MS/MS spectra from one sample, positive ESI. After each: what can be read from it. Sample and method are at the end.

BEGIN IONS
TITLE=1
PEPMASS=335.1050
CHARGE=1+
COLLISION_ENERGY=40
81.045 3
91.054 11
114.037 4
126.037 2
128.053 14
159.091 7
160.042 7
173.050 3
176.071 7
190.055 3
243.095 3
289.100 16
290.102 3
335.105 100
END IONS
Losses from the precursor: CH2O2 to 289.100. Ion formula C16H19N2O4S+; adduct and structure open. Class: Peptidomimetics. Confidence 1.00. Retention 3.6 min.

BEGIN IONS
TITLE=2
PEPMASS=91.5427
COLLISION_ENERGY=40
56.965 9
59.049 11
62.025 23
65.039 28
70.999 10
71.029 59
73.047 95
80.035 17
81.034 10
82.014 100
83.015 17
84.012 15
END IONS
No confident match or formula. The spectrum may be mixed. Retention 5.5 min.

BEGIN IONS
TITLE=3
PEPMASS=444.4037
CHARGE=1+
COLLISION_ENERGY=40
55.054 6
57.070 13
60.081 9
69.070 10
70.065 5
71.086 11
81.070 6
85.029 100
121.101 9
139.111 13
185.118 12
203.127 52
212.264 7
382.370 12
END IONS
Tentative composition C26H54NO4+. A better scan would help confirm this. Confidence 0.83. Retention 6.2 min.

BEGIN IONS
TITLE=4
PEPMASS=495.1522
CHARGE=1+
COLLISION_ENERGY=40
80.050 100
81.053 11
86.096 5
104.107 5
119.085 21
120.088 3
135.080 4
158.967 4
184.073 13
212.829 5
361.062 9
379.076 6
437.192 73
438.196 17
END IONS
Fragments with one fitting formula: 119.085 C9H11+, 104.107 C5H14NO+, 80.050 C5H6N+. Retention 6.1 min.

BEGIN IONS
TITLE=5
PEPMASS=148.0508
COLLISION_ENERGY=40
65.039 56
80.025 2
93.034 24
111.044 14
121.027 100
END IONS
Fragments with one fitting formula: 111.044 C6H7O2+, 93.034 C6H5O+, 65.039 C5H5+. Retention 3.2 min.

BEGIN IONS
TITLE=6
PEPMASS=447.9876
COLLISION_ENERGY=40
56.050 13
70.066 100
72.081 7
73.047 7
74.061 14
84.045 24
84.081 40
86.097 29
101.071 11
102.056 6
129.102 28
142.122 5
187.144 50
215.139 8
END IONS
Fragments with one fitting formula: 86.097 C5H12N+, 84.081 C5H10N+, 70.066 C4H8N+. The spectrum may be mixed. Retention 2.9 min.

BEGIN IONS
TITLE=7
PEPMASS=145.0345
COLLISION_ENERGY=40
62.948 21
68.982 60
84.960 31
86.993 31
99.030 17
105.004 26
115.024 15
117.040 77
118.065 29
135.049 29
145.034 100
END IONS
Probably not a sample metabolite as such: magnesium adduct ion, MgC4H9O4+. Confidence 0.53. Retention 4.8 min.

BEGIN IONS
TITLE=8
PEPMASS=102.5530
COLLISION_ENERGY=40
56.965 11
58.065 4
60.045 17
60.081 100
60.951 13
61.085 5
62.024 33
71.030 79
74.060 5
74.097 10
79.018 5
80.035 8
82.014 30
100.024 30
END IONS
Unassigned. The spectrum may be mixed. Retention 5.2 min.

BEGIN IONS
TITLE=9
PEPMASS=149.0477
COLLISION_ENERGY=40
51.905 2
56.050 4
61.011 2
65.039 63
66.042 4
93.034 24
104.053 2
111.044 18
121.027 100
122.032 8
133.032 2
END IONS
Fragments with one fitting formula: 93.034 C6H5O+. The spectrum may be mixed. Retention 3.0 min.

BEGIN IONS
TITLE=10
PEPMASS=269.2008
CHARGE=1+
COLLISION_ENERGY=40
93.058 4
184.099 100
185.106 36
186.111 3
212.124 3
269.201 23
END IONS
[M+H]+ of C18H24N2, probably 6PPD, CC(C)CC(C)Nc1ccc(Nc2ccccc2)cc1. The call may need more than this one scan. Confidence 0.71. Retention 5.9 min.
Ranked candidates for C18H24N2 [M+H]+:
  6PPD, CC(C)CC(C)Nc1ccc(Nc2ccccc2)cc1: 0.71
  other: 0.29

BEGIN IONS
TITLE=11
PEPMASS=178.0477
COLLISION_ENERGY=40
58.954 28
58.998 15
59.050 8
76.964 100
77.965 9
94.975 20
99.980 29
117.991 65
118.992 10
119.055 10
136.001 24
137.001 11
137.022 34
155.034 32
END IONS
Losses from the precursor: C3H6 to 136.001. Fragments with one fitting formula: 59.050 C3H7O+. Retention 3.8 min.

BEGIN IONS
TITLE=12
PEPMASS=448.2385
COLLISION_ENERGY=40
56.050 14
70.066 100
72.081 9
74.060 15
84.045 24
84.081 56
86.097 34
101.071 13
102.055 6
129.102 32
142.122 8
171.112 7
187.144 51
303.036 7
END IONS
Fragments with one fitting formula: 86.097 C5H12N+, 84.081 C5H10N+, 70.066 C4H8N+. The spectrum may be mixed. Retention 2.9 min.

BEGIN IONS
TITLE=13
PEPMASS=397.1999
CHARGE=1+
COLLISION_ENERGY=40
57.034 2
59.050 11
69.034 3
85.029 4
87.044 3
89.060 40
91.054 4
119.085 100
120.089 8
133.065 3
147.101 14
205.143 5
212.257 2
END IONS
Tentative composition C24H29O5+. A better scan would help confirm this. Confidence 0.78. The spectrum may be mixed. Retention 6.1 min.

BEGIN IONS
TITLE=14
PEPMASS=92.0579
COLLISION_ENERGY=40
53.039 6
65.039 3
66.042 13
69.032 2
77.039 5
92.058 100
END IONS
Unknown. Retention 6.1 min.

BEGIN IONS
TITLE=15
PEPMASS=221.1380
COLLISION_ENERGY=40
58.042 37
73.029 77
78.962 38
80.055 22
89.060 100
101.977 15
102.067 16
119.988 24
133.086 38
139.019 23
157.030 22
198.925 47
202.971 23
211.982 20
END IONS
Main product ions: 89.060 C4H9O2+, 73.029 C3H5O2+. C10H21O5+; most likely C10H20O5 as [M+H]+. No structure assigned. Retention 5.8 min.

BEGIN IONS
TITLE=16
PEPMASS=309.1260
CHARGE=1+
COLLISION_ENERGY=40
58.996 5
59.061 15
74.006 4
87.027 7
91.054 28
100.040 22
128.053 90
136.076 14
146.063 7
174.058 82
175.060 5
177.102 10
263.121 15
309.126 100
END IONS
Losses from the precursor: CH2O2 to 263.121. [M+H]+ of C15H20N2O3S, probably benzylpenilloic acid, CC1(C)SC(CNC(=O)Cc2ccccc2)NC1C(=O)O. Class: Carboxylic acids and derivatives. Confidence 0.78. Retention 4.6 min.
Ranked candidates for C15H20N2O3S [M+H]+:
  benzylpenilloic acid, CC1(C)SC(CNC(=O)Cc2ccccc2)NC1C(=O)O: 0.78
  other: 0.22

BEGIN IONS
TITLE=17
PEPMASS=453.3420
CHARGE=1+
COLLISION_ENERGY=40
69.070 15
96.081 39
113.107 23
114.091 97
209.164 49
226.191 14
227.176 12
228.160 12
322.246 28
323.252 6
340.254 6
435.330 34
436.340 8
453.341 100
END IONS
Tentative formulas, best first: C19H46ClN8O2+, score 0.74. The first would be C19H45ClN8O2 as [M+H]+. Under C19H46ClN8O2+: fragments: 114.091 C6H12NO+, 113.107 C6H13N2+, 96.081 C6H10N+. Retention 5.7 min.

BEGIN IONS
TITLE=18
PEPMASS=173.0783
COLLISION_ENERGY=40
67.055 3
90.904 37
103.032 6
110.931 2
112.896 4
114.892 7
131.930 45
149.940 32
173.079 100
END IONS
Reads as inorganic or metal-containing ion. Confidence 0.80. Retention 6.7 min.

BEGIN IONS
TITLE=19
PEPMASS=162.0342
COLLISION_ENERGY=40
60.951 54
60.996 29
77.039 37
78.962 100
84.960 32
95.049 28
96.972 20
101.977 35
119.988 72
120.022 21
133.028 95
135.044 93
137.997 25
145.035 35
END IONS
Losses from the precursor: C3H6 to 119.988. Retention 5.1 min.

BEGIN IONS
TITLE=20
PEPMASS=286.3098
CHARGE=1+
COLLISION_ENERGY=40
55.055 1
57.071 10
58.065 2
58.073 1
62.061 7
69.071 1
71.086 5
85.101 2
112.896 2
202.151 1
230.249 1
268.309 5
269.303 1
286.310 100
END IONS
Losses from the precursor: C4H8 to 230.249. Assigned ions: 71.086 C5H11+, 62.061 C2H8NO+, 57.071 C4H9+. C18H40NO+; most likely C18H39NO as [M+H]+. No structure assigned. Confidence 0.90. Retention 6.2 min.

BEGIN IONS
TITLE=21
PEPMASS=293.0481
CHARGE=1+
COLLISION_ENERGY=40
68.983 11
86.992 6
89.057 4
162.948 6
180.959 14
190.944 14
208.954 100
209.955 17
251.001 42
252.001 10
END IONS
Reads as inorganic or metal-containing ion. Confidence 0.80. Retention 4.5 min.

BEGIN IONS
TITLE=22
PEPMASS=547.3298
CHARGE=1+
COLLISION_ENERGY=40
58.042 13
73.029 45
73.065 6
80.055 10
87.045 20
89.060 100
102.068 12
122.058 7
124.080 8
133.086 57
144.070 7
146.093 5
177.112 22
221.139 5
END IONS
Fragments with one fitting formula: 133.086 C6H13O3+, 89.060 C4H9O2+, 73.029 C3H5O2+. Tentative formulas, best first: C24H51O13+, score 0.11. Retention 5.8 min.

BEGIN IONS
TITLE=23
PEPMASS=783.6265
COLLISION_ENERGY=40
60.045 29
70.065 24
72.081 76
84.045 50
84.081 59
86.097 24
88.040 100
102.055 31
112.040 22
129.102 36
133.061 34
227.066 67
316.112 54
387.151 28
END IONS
Fragments with one fitting formula: 88.040 C3H6NO2+, 84.081 C5H10N+, 72.081 C4H10N+. The spectrum may be mixed. Retention 3.7 min.

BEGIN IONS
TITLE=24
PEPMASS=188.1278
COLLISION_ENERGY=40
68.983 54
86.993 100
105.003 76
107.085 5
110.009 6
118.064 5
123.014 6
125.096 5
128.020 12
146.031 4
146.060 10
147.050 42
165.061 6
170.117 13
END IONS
Tentative composition C9H18NO3+. Much of the strong signal is not assigned to this ion. The spectrum may be mixed. Retention 4.0 min.

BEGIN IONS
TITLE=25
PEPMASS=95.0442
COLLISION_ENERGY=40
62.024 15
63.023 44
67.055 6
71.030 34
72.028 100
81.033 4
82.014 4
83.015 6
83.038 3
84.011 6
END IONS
No confident match or formula. The spectrum may be mixed. Retention 4.0 min.

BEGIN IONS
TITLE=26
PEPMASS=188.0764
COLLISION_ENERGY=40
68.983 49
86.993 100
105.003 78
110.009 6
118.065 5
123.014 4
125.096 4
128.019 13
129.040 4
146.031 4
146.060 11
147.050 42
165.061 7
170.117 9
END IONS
No confident match or formula. Retention 4.0 min.

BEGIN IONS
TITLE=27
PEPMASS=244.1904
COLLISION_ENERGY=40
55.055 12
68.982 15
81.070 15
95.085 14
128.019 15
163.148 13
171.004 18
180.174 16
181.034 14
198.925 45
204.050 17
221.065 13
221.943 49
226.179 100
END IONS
Losses from the precursor: CH2O2 + H2O to 180.174. Fragment formulas: 180.174 C12H22N+, 163.148 C12H19+, 95.085 C7H11+, 81.070 C6H9+. C13H26NO3+; most likely C13H25NO3 as [M+H]+. No structure assigned. Much of the strong signal is not assigned to this ion. Retention 6.0 min.

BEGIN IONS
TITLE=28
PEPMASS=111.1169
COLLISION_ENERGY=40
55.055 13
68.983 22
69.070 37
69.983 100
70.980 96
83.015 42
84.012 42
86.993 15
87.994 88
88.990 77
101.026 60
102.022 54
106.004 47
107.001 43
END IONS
Losses from the precursor: C3H6 to 69.070. Tentative composition C8H15+. The call may need more than this one scan. Much of the strong signal is not assigned to this ion. The spectrum may be mixed. Retention 4.2 min.

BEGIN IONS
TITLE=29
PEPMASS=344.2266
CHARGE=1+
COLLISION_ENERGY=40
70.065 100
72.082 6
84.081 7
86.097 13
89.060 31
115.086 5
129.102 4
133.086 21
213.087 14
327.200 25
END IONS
Losses from the precursor: NH3 to 327.200. Main product ions: 133.086 C6H13O3+, 89.060 C4H9O2+. Tentative composition C14H34NO8+. Confidence 0.57. Retention 3.0 min.

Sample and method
Source: Homo sapiens
Instrument: Thermo Q Exactive HF-X Orbitrap
Study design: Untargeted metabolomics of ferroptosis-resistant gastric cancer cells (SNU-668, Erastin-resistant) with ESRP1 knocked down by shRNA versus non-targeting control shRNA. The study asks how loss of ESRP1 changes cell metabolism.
Material: gastric cancer cells
Genotype: non-targeting control shRNA
Strain: SNU-668 Erastin-resistant
Method: positive ion mode
This injection: treatment: Control
Study: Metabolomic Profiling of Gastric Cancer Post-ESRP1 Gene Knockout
